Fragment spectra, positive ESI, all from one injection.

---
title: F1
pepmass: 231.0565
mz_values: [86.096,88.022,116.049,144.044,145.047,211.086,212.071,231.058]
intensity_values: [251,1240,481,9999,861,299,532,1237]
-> Fragment formulas: 144.044 C9H6NO+, 88.022 C3H6NS+. Tentatively 3-(4,5-dihydro-1,3-thiazole-2-carbonyl)-1H-indole, O=C(C1=NCCS1)c1c[nH]c2ccccc12 (C12H10N2OS, [M+H]+). Likely class: Indoles and derivatives. RT = 7.6 min.
Ranked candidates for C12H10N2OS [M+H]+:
3-(4,5-dihydro-1,3-thiazole-2-carbonyl)-1H-indole, O=C(C1=NCCS1)c1c[nH]c2ccccc12 (0.56)
other (0.44)

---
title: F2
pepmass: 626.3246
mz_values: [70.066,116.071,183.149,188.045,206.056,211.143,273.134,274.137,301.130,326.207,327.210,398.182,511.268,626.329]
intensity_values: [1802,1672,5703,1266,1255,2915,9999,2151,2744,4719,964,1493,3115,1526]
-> Peaks explained: 326.207 C16H28N3O4+, 211.143 C11H19N2O2+, 183.149 C10H19N2O+. Ion C31H44N7O7+, likely [M+H]+ of C31H43N7O7; structure open. RT = 7.8 min

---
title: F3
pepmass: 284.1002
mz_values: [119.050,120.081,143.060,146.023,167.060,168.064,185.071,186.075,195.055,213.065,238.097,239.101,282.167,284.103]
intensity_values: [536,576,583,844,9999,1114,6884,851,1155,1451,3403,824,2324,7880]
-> Fragment formulas: 185.071 C11H9N2O+, 167.060 C11H7N2+. Tentatively 2-(9H-pyrido[3,4-b]indole-3-carbonylamino)propanoic acid, CC(NC(=O)c1cc2c(cn1)[nH]c1ccccc12)C(=O)O (C15H13N3O3, [M+H]+). Likely class: Indoles and derivatives. RT = 8.0 min.
Ranked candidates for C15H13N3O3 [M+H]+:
2-(9H-pyrido[3,4-b]indole-3-carbonylamino)propanoic acid, CC(NC(=O)c1cc2c(cn1)[nH]c1ccccc12)C(=O)O (0.50)
CC(NC(=O)c1nccc2c1[nH]c1ccccc12)C(=O)O (in silico) (0.08)
other (0.42)

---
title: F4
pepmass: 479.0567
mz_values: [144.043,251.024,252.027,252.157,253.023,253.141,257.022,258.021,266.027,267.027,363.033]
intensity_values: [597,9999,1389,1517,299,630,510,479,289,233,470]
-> Best ion formula, uncertain: C24H16N4NaO2S2+. Another ion of the same compound would help confirm this. RT = 8.1 min

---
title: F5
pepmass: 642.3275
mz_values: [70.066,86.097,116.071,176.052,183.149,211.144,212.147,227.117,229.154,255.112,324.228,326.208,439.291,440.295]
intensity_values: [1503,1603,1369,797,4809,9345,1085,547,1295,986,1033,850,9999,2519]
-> Fragments with one fitting formula: 116.071 C5H10NO2+, 86.097 C5H12N+, 70.066 C4H8N+. RT = 8.2 min

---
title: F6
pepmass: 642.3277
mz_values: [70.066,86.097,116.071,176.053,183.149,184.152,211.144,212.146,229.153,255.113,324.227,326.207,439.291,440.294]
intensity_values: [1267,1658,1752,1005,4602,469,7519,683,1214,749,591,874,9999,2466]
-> Fragments with one fitting formula: 116.071 C5H10NO2+, 86.097 C5H12N+, 70.066 C4H8N+. RT = 8.2 min

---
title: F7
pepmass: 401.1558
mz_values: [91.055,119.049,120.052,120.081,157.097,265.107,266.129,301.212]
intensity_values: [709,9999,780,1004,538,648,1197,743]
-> Fragments with one fitting formula: 120.081 C8H10N+, 91.055 C7H7+. RT = 8.2 min

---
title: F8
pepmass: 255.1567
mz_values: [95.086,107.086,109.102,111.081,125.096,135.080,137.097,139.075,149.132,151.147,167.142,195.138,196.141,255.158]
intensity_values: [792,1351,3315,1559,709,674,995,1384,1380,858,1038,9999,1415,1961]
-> Assigned ions: 195.138 C12H19O2+, 139.075 C8H11O2+, 111.081 C7H11O+, 109.102 C8H13+. Ion C14H23O4+, likely [M+H]+ of C14H22O4; structure open. RT = 8.3 min

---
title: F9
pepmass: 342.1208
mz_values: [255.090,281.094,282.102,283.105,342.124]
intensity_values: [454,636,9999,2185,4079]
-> Assigned ions: 282.102 C19H12N3+, 255.090 C18H11N2+. [M+H]+ of C21H15N3O2; a weak lead is COC(=O)c1cc2c([nH]c3ccccc32)c(-c2c[nH]c3ccccc23)n1 or something close to it. RT = 8.4 min.
Ranked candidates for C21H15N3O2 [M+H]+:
COC(=O)c1cc2c([nH]c3ccccc32)c(-c2c[nH]c3ccccc23)n1 (0.42)
COC(=O)c1cc2c([nH]c3ccccc32)c(-c2cc3ccccc3[nH]2)n1 (0.17)
other (0.41)

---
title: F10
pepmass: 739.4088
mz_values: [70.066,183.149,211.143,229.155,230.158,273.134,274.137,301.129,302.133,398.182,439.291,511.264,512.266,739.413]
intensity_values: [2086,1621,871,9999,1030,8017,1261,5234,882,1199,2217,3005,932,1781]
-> Fragment formulas: 229.155 C11H21N2O3+, 70.066 C4H8N+. Ion C37H55N8O8+, likely [M+H]+ of C37H54N8O8; structure open. Likely class: Carboxylic acids and derivatives. RT = 8.7 min

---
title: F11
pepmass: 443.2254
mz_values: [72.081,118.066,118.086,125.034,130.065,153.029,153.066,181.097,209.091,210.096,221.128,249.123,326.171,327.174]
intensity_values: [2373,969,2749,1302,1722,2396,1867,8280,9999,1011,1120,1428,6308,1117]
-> Assigned ions: 326.171 C15H24N3O5+, 209.091 C10H13N2O3+, 181.097 C9H13N2O2+, 153.029 C6H5N2O3+, 118.086 C5H12NO2+, 72.081 C4H10N+. Ion C23H31N4O5+, likely [M+H]+ of C23H30N4O5; structure open. RT = 8.8 min

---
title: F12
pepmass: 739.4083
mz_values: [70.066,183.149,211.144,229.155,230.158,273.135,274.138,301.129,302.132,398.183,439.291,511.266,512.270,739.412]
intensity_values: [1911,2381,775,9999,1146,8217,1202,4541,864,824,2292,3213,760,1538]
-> Assigned ions: 273.135 C14H17N4O2+, 229.155 C11H21N2O3+. Ion C37H55N8O8+, likely [M+H]+ of C37H54N8O8; structure open. RT = 8.8 min

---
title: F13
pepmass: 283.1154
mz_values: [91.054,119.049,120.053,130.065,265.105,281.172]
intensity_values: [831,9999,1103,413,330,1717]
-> Ranked ion formulas (unconfirmed): C14H19O6+ (score 0.80, explains 61%). Top candidate: [M+H]+ of C14H18O6. Assuming C14H19O6+: fragment formulas: 119.049 C8H7O+, 91.054 C7H7+. RT = 8.9 min

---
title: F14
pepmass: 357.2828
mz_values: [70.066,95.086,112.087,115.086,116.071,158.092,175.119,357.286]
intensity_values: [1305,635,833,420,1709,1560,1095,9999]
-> Main product ions: 158.092 C6H12N3O2+, 116.071 C5H10NO2+, 70.066 C4H8N+. [M+H]+ of C18H36N4O3; a weak lead is Arg-C12:0, CCCCCCCCCCCC(=O)NC(CCCNC(=N)N)C(=O)O or something close to it. Likely class: Carboxylic acids and derivatives. RT = 9.0 min.
Ranked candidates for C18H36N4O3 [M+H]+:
Arg-C12:0, CCCCCCCCCCCC(=O)NC(CCCNC(=N)N)C(=O)O (0.67)
other (0.33)

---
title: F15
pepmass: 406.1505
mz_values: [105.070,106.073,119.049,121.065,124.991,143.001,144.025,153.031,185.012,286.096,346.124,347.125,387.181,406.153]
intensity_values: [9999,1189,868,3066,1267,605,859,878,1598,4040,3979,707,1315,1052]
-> Fragments with one fitting formula: 121.065 C8H9O+, 105.070 C8H9+. RT = 9.1 min

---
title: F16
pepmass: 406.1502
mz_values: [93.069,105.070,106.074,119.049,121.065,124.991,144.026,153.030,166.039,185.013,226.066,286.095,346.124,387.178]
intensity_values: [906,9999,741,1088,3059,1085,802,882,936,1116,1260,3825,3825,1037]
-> Fragments with one fitting formula: 153.030 C6H5N2O3+, 121.065 C8H9O+, 105.070 C8H9+, 93.069 C7H9+. RT = 9.1 min

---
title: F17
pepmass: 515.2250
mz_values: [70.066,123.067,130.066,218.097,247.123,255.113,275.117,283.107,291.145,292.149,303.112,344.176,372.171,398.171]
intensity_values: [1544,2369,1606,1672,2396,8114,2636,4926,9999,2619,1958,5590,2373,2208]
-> Main product ions: 291.145 C14H19N4O3+, 255.113 C15H15N2O2+. Ion C29H31N4O5+, likely [M+H]+ of C29H30N4O5; structure open. Likely class: Carboxylic acids and derivatives. RT = 9.3 min

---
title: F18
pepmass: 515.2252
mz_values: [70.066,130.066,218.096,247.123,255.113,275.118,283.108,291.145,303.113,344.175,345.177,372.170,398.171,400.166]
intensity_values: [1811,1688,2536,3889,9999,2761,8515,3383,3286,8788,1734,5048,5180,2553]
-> Fragment formulas: 398.171 C21H24N3O5+, 372.170 C23H22N3O2+, 344.175 C22H22N3O+, 283.108 C16H15N2O3+, 255.113 C15H15N2O2+, 247.123 C17H15N2+. Ion C29H31N4O5+, likely [M+H]+ of C29H30N4O5; structure open. RT = 9.4 min

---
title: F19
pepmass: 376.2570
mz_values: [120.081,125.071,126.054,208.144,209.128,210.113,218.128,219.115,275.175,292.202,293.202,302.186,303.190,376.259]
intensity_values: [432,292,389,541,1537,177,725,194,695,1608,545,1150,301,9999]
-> Main product ions: 292.202 C16H26N3O2+, 209.128 C11H17N2O2+. Tentatively CC(C)(C)C(=O)Nc1cc(NC(=O)C(C)(C)C)cc(NC(=O)C(C)(C)C)c1 (C21H33N3O3, [M+H]+). Likely class: Benzene and substituted derivatives. RT = 9.4 min.
Ranked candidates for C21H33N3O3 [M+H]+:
CC(C)(C)C(=O)Nc1cc(NC(=O)C(C)(C)C)cc(NC(=O)C(C)(C)C)c1 (0.69)
other (0.31)

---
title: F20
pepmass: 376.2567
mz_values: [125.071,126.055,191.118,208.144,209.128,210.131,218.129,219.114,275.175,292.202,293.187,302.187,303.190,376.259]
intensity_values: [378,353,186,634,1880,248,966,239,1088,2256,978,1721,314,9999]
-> Assigned ions: 292.202 C16H26N3O2+, 209.128 C11H17N2O2+. Likely CC(C)(C)C(=O)Nc1cc(NC(=O)C(C)(C)C)cc(NC(=O)C(C)(C)C)c1 (C21H33N3O3, [M+H]+). Likely class: Benzene and substituted derivatives. RT = 9.4 min.
Ranked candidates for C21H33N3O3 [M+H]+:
CC(C)(C)C(=O)Nc1cc(NC(=O)C(C)(C)C)cc(NC(=O)C(C)(C)C)c1 (0.71)
other (0.29)

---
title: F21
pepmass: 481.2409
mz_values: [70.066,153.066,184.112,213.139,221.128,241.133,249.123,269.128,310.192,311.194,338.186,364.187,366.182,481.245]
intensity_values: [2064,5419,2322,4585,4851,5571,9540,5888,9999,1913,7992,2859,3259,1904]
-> Fragments: 338.186 C20H24N3O2+, 310.192 C19H24N3O+, 269.128 C16H17N2O2+, 249.123 C13H17N2O3+. Ion C26H33N4O5+, likely [M+H]+ of C26H32N4O5; structure open. Likely class: Carboxylic acids and derivatives. RT = 9.4 min

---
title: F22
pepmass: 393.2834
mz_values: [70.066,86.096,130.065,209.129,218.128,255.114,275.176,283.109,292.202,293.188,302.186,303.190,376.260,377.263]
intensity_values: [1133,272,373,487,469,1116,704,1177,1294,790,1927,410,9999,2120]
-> Fragment formulas: 376.260 C21H34N3O3+, 292.202 C16H26N3O2+. Ion C21H37N4O3+, likely [M+NH4]+ of C21H33N3O3; structure open. Likely class: Benzene and substituted derivatives. RT = 9.4 min.
Ranked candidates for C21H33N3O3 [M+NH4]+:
CC(C)(C)C(=O)Nc1cc(NC(=O)C(C)(C)C)cc(NC(=O)C(C)(C)C)c1 (0.51)
N-[3,5-bis(2-methylbutanoylamino)phenyl]-2-methylbutanamide, CCC(C)C(=O)Nc1cc(NC(=O)C(C)CC)cc(NC(=O)C(C)CC)c1 (0.05)
other (0.44)

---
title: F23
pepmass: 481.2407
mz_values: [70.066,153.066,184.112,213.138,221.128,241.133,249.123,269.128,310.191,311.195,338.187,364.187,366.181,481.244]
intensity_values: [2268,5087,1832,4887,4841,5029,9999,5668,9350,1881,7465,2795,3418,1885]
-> Peaks explained: 338.187 C20H24N3O2+, 310.191 C19H24N3O+, 269.128 C16H17N2O2+, 249.123 C13H17N2O3+. Ion C26H33N4O5+, likely [M+H]+ of C26H32N4O5; structure open. RT = 9.4 min

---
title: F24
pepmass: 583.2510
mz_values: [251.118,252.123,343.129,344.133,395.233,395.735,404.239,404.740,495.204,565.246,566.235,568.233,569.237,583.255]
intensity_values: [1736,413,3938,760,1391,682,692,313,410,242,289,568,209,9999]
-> Assigned ions: 343.129 C18H19N2O5+, 251.118 C16H15N2O+. Best ion formula, uncertain: C33H35N4O6+. RT = 9.5 min.
Ranked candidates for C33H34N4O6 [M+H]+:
C=CC1=C(C=c2[nH]c(=CC3=NC(=CC4=NC(=O)C(C)=C4CCC(=O)O)C(CCC(=O)O)=C3C)c(C=C)c2C)NC(=O)C1C (0.08)
C=CC1=C(C)C(C=c2[nH]c(=Cc3[nH]c(C=C4NC(=O)C(C)=C4CCC(=O)O)c(CCC(=O)O)c3C)c(C=C)c2C)=NC1=O (0.06)
C=CC1=C(C)C(=Cc2[nH]c(C=c3[nH]c(=CC4=NC(=O)C(C)=C4CCC(=O)O)c(CCC(=O)O)c3C)c(C)c2C=C)NC1=O (in silico) (0.03)
other (0.83)

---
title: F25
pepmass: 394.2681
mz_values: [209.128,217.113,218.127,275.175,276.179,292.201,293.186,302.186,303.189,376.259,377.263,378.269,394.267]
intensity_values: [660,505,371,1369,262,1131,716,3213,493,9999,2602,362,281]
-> Fragments: 376.259 C21H34N3O3+, 293.186 C16H25N2O3+, 292.201 C16H26N3O2+, 275.175 C16H23N2O2+, 209.128 C11H17N2O2+. Ion C21H36N3O4+, likely [M+H]+ of C21H35N3O4; structure open. RT = 9.5 min.
Ranked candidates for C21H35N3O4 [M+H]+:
CC(C)(C)C(=O)NCC1OC(Cc2cc(CN3CCCCC3)on2)CCC1O (in silico) (0.10)
other (0.90)

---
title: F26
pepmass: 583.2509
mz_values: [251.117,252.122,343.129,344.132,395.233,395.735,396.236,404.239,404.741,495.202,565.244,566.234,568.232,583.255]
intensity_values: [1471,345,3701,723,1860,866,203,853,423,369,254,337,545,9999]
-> Peaks explained: 565.244 C33H33N4O5+, 495.202 C29H27N4O4+, 404.239 C30H30N+, 343.129 C18H19N2O5+, 251.117 C16H15N2O+. Best ion formula, uncertain: C33H35N4O6+. RT = 9.5 min.
Ranked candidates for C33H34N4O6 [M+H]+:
C=CC1=C(C=c2[nH]c(=CC3=NC(=CC4=NC(=O)C(C)=C4CCC(=O)O)C(CCC(=O)O)=C3C)c(C=C)c2C)NC(=O)C1C (0.08)
C=CC1=C(C)C(C=c2[nH]c(=Cc3[nH]c(C=C4NC(=O)C(C)=C4CCC(=O)O)c(CCC(=O)O)c3C)c(C=C)c2C)=NC1=O (0.06)
C=CC1=C(C)C(=Cc2[nH]c(C=c3[nH]c(=CC4=NC(=O)C(C)=C4CCC(=O)O)c(CCC(=O)O)c3C)c(C)c2C=C)NC1=O (in silico) (0.03)
other (0.83)

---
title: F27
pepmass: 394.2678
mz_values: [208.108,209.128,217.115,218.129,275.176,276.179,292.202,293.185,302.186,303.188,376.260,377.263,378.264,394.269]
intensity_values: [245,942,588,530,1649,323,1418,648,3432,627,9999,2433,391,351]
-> Fragments: 376.260 C21H34N3O3+, 292.202 C16H26N3O2+, 275.176 C16H23N2O2+, 209.128 C11H17N2O2+. Ion C21H36N3O4+, likely [M+H]+ of C21H35N3O4; structure open. RT = 9.5 min.
Ranked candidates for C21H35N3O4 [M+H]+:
CC(C)(C)C(=O)NCC1OC(Cc2cc(CN3CCCCC3)on2)CCC1O (in silico) (0.10)
other (0.90)

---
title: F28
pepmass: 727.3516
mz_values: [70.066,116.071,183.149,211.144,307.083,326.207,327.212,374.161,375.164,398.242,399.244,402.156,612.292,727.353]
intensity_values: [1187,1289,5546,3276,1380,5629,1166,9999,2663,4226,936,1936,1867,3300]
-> Fragments with one fitting formula: 116.071 C5H10NO2+, 70.066 C4H8N+. RT = 9.6 min

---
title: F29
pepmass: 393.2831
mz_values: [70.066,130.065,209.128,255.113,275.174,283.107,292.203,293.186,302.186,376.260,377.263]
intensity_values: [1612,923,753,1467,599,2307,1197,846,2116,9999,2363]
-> Peaks explained: 376.260 C21H34N3O3+, 292.203 C16H26N3O2+, 70.066 C4H8N+. [M+NH4]+ of C21H33N3O3; a weak lead is CC(C)(C)C(=O)Nc1cc(NC(=O)C(C)(C)C)cc(NC(=O)C(C)(C)C)c1 or something close to it. Likely class: Benzene and substituted derivatives. RT = 9.6 min.
Ranked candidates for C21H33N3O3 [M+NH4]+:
CC(C)(C)C(=O)Nc1cc(NC(=O)C(C)(C)C)cc(NC(=O)C(C)(C)C)c1 (0.50)
N-[3,5-bis(2-methylbutanoylamino)phenyl]-2-methylbutanamide, CCC(C)C(=O)Nc1cc(NC(=O)C(C)CC)cc(NC(=O)C(C)CC)c1 (0.05)
other (0.45)

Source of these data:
Organism: Burkholderia
Instrument: impact
Extract: ethyl acetate
Medium: LB
Time: 48 h
Data set: Burkholderia trimethoprim LB
